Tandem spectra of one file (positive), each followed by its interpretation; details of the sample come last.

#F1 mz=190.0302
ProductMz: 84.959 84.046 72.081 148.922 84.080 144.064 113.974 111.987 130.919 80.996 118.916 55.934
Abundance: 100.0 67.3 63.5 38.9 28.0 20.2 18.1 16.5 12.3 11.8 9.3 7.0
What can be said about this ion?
No confident match or formula. RT 7.3 min.

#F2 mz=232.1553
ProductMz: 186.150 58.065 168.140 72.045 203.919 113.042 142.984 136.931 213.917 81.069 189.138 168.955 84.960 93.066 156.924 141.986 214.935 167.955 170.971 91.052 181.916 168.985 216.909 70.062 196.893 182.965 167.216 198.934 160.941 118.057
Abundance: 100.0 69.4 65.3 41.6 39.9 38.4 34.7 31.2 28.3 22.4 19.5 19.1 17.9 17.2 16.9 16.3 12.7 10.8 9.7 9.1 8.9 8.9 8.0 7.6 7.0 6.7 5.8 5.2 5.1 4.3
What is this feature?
Composition C11H22NO4+; not identified further. RT 7.4 min.

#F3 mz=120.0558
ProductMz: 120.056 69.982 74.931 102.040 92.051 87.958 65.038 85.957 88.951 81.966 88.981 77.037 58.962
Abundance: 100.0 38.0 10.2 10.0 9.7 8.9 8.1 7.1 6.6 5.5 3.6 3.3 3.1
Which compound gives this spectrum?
Ion formula probably C6H6N3+. RT 7.4 min.

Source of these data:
Species: Mus musculus
MS platform: 6545 Q-TOF LC/MS
This injection: extract: chloroform-methanol-water (1:3:1); material: bronchoalveolar lavage fluid; health: healthy; latitude and longitude as deposited: 40.00 N, 83.02 W; treatment: untreated
Study: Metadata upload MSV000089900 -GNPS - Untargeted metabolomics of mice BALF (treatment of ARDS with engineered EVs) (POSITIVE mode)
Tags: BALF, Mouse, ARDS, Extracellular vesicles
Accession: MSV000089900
